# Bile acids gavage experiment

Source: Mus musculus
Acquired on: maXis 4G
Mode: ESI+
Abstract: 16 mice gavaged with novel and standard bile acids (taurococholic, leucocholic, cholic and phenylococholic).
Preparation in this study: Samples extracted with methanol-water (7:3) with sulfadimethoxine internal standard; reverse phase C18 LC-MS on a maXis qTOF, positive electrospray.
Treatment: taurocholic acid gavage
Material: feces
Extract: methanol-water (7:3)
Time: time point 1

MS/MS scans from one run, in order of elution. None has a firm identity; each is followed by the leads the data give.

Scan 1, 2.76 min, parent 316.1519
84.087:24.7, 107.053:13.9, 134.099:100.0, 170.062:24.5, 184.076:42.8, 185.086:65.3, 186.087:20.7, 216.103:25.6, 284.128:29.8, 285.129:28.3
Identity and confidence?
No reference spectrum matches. No confident formula. Precursor loses CH4O to 284.128.

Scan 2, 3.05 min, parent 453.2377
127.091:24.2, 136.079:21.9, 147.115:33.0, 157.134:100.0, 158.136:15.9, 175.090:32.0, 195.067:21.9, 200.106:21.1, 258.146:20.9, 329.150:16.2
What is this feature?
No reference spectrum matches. No confident formula. Small ions: 157.134 C8H17N2O+.

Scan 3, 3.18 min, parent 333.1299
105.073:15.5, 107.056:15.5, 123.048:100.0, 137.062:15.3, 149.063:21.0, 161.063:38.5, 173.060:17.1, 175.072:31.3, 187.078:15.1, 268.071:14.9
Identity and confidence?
Tentative composition C18H21O6+. A better scan would help confirm this. Much of the strong signal is not assigned to this ion.

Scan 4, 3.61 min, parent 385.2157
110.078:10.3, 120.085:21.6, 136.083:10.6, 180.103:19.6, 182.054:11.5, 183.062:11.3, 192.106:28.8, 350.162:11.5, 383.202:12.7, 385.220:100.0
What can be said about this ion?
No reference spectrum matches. No confident formula.

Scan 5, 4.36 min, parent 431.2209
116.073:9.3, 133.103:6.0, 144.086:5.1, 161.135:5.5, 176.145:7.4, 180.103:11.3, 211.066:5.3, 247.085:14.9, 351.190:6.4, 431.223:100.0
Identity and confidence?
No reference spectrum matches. No confident formula.

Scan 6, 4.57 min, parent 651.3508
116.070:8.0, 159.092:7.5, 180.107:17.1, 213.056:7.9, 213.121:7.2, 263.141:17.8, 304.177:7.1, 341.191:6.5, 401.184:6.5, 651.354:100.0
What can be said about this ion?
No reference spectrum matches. No confident formula. Small ions: 159.092 C10H11N2+, 116.070 C5H10NO2+. Possible markers: 159.092 (tryptophan immonium).

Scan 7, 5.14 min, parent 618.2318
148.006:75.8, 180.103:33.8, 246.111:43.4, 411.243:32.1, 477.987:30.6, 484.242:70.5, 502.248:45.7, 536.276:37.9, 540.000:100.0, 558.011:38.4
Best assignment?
Ion formula C26H45NNaO10S2+; adduct and structure open. Class: Steroids and steroid derivatives. A better scan would help confirm this. Estimated probability 0.91.
Peak assignments: 148.006: C4H6NO3S+ | 180.103: C10H14NO2+ | 246.111: C12H17NNaO3+ | 411.243: C19H39O7S+ | 484.242: C21H42NO7S2+ (loss of C5H3NaO3)

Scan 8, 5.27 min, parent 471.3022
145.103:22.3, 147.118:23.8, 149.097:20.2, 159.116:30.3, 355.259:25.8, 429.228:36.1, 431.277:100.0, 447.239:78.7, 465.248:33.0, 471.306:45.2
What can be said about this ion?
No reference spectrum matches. No confident formula. Small ions: 149.097 C10H13O+, 147.118 C11H15+.

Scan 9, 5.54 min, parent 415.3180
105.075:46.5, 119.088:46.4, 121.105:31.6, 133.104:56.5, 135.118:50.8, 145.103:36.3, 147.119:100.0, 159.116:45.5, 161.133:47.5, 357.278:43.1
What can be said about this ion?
Ion formula C27H43O3+; adduct and structure open. Much of the strong signal is not assigned to this ion.

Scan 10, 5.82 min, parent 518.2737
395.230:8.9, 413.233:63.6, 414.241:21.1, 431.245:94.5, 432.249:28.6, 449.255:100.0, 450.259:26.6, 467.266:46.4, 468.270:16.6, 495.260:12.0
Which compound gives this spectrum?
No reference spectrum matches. Candidate ion formulas, none certain: C28H40NO8+ (score 0.18, explains 76%).

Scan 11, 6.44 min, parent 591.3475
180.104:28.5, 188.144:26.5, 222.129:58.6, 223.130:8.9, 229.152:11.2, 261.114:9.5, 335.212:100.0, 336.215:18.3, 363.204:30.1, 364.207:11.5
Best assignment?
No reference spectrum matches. No confident formula.

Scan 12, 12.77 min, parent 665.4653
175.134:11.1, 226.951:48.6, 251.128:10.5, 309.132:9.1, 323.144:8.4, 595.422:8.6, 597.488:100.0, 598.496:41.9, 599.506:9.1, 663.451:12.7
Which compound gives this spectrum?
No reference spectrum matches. No confident formula.
